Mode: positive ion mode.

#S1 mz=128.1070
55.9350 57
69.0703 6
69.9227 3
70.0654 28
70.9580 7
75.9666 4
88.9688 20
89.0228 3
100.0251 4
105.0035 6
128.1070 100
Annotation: Fragments: 70.0654 C4H8N+, 69.0703 C5H9+. Tentative composition C7H14NO+. It comes off at 129 s.

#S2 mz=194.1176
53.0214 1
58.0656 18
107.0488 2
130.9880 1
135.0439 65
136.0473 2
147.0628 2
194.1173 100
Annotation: Fragments: 135.0439 C8H7O2+, 58.0656 C3H8N+. Tentatively (4-carboxyphenyl)methyl-trimethylazanium, C[N+](C)(C)Cc1ccc(C(=O)O)cc1 (C11H16NO2, [M]+). It comes off at 137 s.
Candidates for C11H16NO2 [M]+, with the chance of each: (4-carboxyphenyl)methyl-trimethylazanium, C[N+](C)(C)Cc1ccc(C(=O)O)cc1, p=0.58 | (3-carboxyphenyl)methyl-trimethylazanium, C[N+](C)(C)Cc1cccc(C(=O)O)c1, p=0.06 | none of these, p=0.36

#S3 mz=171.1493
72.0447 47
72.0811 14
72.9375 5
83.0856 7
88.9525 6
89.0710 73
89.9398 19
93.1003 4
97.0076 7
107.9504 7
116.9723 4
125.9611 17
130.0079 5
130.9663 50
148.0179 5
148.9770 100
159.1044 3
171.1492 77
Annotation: Tentative composition C9H19N2O+. It comes off at 130 s.

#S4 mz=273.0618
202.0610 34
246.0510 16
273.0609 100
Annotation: C12H9N4O4+; most likely C12H8N4O4 as [M+H]+. No structure assigned. It comes off at 144 s.

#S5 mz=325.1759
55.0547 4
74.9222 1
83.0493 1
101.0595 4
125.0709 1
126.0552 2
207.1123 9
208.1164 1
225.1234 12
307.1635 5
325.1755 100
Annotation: Tentative composition C16H25N2O5+. A better scan would help confirm this. It comes off at 144 s.

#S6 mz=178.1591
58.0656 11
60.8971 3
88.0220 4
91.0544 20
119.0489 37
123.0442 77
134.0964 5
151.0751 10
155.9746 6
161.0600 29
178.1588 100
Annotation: Tentative composition C12H20N+. A better scan would help confirm this. It comes off at 130 s.

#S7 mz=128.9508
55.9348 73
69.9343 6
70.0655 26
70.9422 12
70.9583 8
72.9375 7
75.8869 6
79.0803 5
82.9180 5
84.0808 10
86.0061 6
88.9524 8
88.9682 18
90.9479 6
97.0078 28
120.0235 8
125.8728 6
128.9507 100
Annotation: Reads as inorganic or metal-containing ion. It comes off at 148 s.

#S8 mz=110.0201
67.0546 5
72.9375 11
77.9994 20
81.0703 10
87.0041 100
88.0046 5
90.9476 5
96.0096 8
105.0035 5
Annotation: Probably not a sample metabolite as such: magnesium adduct ion, MgC2H4N3O+. A better scan would help confirm this. It comes off at 131 s.

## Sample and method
Sample origin: Rattus
Acquired on: Q Exactive
Preparation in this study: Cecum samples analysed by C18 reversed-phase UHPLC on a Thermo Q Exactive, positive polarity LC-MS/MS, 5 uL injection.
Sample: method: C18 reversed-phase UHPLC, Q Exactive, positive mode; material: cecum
Title: SEED - Rat Cecum
